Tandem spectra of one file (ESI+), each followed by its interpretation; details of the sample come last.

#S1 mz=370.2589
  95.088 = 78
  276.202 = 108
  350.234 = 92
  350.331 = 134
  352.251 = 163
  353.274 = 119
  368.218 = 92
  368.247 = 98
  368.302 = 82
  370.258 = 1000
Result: Tentative composition C20H36NO5+. tR 4.6 min.

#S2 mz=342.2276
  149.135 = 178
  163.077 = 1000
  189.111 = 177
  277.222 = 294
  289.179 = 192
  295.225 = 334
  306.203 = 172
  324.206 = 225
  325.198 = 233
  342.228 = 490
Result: Tentative composition C18H32NO5+. This scan alone may not settle the call. Confidence 0.79. tR 4.6 min.
Peaks:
  163.077 = C10H11O2+ loss of C8H21NO3
  189.111 = C9H17O4+ loss of C9H15NO
  289.179 = C18H25O3+ loss of 2 H2O + NH3
  325.198 = C18H29O5+ loss of NH3
  342.228 = C18H32NO5+ (precursor)

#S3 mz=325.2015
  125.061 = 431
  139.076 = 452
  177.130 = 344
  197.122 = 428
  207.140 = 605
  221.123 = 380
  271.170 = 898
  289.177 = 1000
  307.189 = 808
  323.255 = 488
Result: Neutral losses: 3 H2O to 271.170. Low-mass fragments fit 125.061 C7H9O2+. tR 4.6 min.

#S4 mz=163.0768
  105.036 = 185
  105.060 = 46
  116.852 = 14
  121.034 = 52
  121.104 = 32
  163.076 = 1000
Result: Composition C10H11O2+; not identified further. This scan alone may not settle the call. tR 4.6 min.

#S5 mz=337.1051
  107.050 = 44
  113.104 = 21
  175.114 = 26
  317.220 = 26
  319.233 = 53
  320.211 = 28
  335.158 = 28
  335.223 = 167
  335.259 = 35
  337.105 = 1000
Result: Tentative composition C18H18NaO5+. This ion alone may not settle the call. tR 4.6 min.

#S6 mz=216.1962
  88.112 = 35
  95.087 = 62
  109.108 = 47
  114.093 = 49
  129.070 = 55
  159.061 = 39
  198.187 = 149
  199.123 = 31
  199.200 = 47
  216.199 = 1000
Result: Neutral losses: H2O to 198.187. Low-mass fragments fit 114.093 C6H12NO+, 88.112 C5H14N+. tR 4.6 min.

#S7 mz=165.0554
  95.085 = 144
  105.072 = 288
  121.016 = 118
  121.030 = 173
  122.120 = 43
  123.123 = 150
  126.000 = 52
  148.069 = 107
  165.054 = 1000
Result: Tentative composition C9H9O3+. This scan alone may not settle the call. tR 4.6 min.

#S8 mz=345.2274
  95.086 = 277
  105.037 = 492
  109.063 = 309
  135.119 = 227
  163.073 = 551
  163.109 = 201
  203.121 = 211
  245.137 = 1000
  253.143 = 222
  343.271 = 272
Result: Low-mass fragments fit 95.086 C7H11+. tR 4.7 min.

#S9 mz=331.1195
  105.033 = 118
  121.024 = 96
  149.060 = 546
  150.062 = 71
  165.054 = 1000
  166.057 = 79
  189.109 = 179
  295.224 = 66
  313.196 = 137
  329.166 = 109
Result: Tentative composition C18H19O6+. This scan alone may not settle the call. Confidence 0.79. tR 4.7 min.
Peaks:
  105.033 = C7H5O+
  149.060 = C9H9O2+ loss of C9H10O4
  165.054 = C9H9O3+ loss of C9H10O3

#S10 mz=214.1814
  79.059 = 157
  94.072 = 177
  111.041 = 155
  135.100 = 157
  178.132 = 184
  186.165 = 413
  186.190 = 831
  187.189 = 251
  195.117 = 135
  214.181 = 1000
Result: Tentative composition C12H24NO2+. This scan alone may not settle the call. tR 4.7 min.

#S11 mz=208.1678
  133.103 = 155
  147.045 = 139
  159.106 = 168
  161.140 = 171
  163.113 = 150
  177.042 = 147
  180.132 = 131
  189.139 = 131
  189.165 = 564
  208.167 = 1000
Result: Tentative composition C11H23NNaO+. This ion alone may not settle the call. tR 4.8 min.

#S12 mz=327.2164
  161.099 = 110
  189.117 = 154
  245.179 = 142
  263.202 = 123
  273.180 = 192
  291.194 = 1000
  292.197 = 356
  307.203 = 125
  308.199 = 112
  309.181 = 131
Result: Tentative composition C18H31O5+. This scan alone may not settle the call. tR 4.8 min.

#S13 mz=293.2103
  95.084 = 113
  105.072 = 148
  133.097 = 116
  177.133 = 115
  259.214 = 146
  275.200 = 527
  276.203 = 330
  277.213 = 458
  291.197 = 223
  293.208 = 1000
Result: Tentative composition C18H29O3+. tR 4.8 min.

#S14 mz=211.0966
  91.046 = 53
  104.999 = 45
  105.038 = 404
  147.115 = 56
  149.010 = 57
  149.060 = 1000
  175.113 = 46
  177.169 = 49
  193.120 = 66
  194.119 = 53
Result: Likely 2-(2-Hydroxyethoxy)ethyl benzoate, O=C(OCCOCCO)c1ccccc1 (C11H14O4, [M+H]+). This scan alone may not settle the call. Confidence 0.77. tR 4.8 min.
Peaks:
  149.060 = C9H9O2+ loss of C2H6O2
Ranked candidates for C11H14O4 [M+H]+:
  0.77 2-(2-Hydroxyethoxy)ethyl benzoate, O=C(OCCOCCO)c1ccccc1
  0.23 not listed

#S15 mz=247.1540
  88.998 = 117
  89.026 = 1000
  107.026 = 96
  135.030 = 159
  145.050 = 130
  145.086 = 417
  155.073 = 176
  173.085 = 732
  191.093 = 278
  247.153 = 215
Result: Composition C12H23O5+; not identified further. This scan alone may not settle the call. Much of the strong signal is not assigned to this ion. tR 4.8 min.

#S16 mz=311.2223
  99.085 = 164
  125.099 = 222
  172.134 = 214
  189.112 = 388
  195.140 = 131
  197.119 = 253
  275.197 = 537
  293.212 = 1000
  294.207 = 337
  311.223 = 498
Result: Tentative composition C18H31O4+. tR 4.9 min.

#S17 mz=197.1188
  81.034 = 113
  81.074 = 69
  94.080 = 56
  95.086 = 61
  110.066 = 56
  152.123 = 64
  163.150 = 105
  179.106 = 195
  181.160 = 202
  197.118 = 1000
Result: Tentative composition C11H17O3+. This scan alone may not settle the call. tR 4.9 min.

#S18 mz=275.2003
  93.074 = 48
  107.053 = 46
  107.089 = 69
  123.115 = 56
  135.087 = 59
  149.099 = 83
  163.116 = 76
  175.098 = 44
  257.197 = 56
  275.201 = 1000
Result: Tentative composition C18H27O2+. This scan alone may not settle the call. tR 4.9 min.

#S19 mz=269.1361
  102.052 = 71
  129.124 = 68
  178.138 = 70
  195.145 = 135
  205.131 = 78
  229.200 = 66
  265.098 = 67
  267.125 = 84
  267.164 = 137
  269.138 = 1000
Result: Unassigned. tR 4.9 min.

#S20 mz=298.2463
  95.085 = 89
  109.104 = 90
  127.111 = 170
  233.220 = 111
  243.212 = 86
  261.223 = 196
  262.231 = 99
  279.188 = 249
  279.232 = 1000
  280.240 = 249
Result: Tentative composition C18H33O3+. What was isolated is the M+1 isotope of that ion. Confidence 0.53. tR 4.9 min.

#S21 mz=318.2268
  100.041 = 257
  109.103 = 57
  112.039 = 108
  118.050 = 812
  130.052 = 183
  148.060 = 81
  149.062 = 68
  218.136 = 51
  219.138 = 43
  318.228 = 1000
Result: Candidate ion formulas, none certain: C16H32NO5+ (score 0.57, explains 49%). Assuming C16H32NO5+: main product ions: 219.138 C14H19O2+, 148.060 C5H10NO4+, 118.050 C4H8NO3+, 112.039 C5H6NO2+, 100.041 C4H6NO2+. tR 4.9 min.

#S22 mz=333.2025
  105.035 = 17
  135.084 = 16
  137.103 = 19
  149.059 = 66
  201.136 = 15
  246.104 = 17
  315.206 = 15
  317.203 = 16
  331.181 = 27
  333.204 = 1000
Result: Tentative composition C20H29O4+. This scan alone may not settle the call. tR 5.0 min.

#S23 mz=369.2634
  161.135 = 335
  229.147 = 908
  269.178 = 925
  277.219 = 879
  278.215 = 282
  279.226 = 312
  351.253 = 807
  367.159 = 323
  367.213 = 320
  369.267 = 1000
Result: Tentative composition C21H37O5+. Much of the strong signal is not assigned to this ion. tR 5.0 min.

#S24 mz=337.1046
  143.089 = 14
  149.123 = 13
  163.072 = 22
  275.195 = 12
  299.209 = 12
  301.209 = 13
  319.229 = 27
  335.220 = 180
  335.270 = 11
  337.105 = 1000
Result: Tentative composition C18H18NaO5+. This ion alone may not settle the call. tR 5.0 min.

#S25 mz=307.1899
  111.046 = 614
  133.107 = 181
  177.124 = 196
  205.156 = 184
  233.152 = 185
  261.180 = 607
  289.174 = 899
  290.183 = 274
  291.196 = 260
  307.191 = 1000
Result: Tentative composition C18H27O4+. This scan alone may not settle the call. Much of the strong signal is not assigned to this ion. tR 5.0 min.

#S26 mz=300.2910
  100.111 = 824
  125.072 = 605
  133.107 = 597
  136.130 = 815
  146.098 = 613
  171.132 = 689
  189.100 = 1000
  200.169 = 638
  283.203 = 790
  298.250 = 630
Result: Tentative composition C18H38NO2+. This scan alone may not settle the call. Much of the strong signal is not assigned to this ion. tR 5.0 min.

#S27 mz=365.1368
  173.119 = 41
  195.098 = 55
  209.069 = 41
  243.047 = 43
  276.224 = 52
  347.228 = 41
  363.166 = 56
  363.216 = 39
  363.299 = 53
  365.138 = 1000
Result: Tentative composition C20H22NaO5+. This ion alone may not settle the call. tR 5.0 min.

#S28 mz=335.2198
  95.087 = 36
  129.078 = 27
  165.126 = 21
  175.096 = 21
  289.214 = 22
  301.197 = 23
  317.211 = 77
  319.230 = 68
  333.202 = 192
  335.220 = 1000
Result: Tentative composition C20H31O4+. This scan alone may not settle the call. tR 5.1 min.

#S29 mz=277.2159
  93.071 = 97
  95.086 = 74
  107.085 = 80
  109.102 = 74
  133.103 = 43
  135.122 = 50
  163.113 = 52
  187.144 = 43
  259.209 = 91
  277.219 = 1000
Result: Composition C18H29O2+; not identified further. tR 5.1 min.

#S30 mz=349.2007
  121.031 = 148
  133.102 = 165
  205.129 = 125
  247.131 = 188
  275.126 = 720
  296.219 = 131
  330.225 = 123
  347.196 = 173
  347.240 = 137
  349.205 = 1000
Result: Tentative composition C20H29O5+. tR 5.1 min.

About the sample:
Species: Homo sapiens
Instrument: maXis
Extract: 80% methanol
Clinical group: deceased
Material: skin swab
Method: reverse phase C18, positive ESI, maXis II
Treatment: decomposition of donor body outdoors
Study: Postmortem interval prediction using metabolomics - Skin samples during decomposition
